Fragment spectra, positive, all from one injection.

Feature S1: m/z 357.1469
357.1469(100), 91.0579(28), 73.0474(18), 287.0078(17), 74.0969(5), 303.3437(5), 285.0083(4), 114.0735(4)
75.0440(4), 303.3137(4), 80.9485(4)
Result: Low-mass fragments fit 75.0440 C3H7O2+, 74.0969 C4H12N+. No confident formula. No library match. It comes off at 11.5 min.

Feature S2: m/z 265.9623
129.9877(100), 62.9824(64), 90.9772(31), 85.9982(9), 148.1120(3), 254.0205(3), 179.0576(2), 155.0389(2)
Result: Reads as inorganic or metal-containing ion. Estimated probability 0.80. It comes off at 11.7 min.

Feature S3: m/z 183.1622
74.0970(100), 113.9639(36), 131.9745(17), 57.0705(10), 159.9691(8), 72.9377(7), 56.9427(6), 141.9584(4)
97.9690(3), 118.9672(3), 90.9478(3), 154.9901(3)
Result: Low-mass fragments fit 74.0970 C4H12N+. No confident formula. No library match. It comes off at 11.8 min.

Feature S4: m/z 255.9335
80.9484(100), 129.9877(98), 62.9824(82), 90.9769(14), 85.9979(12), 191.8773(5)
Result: Reads as inorganic or metal-containing ion. Estimated probability 0.80. It comes off at 11.9 min.

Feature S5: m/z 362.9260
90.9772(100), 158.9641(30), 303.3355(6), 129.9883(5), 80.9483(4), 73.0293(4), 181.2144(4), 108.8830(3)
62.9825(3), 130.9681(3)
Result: Reads as inorganic or metal-containing ion. Estimated probability 0.80. It comes off at 11.9 min.

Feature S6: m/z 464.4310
74.0970(100), 357.1479(12), 57.0705(11) [C4H9+], 227.1020(6), 236.2575(6), 208.0117(6), 145.0512(6), 303.3076(6)
153.9957(5)
Result: Ion formula C26H58NO5+; adduct and structure open. A better scan would help confirm this. Estimated probability 0.97. It comes off at 11.9 min.

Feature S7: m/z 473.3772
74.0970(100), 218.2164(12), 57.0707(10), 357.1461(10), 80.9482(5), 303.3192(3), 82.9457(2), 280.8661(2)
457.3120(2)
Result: Low-mass fragments fit 74.0970 C4H12N+. Tentative formulas, best first: C26H53N2O3S+ (score 0.09, explains 31%). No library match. It comes off at 11.9 min.

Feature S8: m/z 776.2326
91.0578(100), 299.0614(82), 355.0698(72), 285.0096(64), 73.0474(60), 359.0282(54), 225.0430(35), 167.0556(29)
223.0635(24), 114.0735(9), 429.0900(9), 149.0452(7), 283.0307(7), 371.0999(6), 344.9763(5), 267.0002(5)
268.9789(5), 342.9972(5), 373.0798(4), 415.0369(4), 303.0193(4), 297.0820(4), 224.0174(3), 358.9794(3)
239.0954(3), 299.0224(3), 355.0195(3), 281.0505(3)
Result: Reads as siloxane background ion. Estimated probability 0.95. It comes off at 11.9 min.

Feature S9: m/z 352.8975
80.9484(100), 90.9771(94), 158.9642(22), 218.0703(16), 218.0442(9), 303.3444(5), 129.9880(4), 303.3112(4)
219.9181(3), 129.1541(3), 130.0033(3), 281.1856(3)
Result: Reads as inorganic or metal-containing ion. Estimated probability 0.80. It comes off at 12.1 min.

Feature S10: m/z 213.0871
73.0291(100) [C3H5O2+], 141.0659(65) [C6H9N2O2+ (loss of C3H4O2)], 213.0874(49) [precursor], 75.4492(5), 64.2194(5), 88.5817(5)
Result: Ion C9H13N2O4+, likely [M+H]+ of C9H12N2O4; structure open. Estimated probability 0.84. It comes off at 12.2 min.
Candidates for C9H12N2O4 [M+H]+, with the chance of each: 3-[3-(2-carboxyethyl)imidazol-3-ium-1-yl]propanoic acid, O=C([O-])CC[n+]1ccn(CCC(=O)O)c1 0.15; not listed 0.85

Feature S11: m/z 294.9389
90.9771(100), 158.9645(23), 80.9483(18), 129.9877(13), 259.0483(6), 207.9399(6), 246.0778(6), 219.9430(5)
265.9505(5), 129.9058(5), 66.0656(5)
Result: Reads as inorganic or metal-containing ion. Estimated probability 0.80. It comes off at 12.3 min.

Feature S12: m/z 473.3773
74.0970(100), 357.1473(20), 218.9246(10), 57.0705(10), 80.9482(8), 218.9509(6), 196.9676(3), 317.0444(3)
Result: Low-mass fragments fit 74.0970 C4H12N+. Tentative formulas, best first: C26H53N2O3S+ (score 0.14, explains 34%). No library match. It comes off at 12.3 min.

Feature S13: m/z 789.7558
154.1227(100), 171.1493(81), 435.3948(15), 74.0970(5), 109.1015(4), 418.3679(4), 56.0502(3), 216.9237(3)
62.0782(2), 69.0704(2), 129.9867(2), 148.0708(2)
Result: Low-mass fragments fit 171.1493 C9H19N2O+, 154.1227 C9H16NO+, 74.0970 C4H12N+. No confident formula. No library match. It comes off at 12.3 min.

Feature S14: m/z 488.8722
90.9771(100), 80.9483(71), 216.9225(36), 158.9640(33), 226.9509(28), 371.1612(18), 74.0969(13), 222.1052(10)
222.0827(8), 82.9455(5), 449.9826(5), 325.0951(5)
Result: Reads as inorganic or metal-containing ion. Estimated probability 0.80. It comes off at 12.4 min.

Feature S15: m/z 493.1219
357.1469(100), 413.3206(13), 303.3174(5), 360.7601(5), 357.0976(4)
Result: Tentative formulas, best first: C23H22N2NaO9+ (score 0.24, explains 60%). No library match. It comes off at 12.5 min.

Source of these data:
Source given for the study: environmental samples
Acquired on: Q Exactive
Method: LC-MS/MS positive mode, Q Exactive
Setting: shipboard incubation experiment
Material: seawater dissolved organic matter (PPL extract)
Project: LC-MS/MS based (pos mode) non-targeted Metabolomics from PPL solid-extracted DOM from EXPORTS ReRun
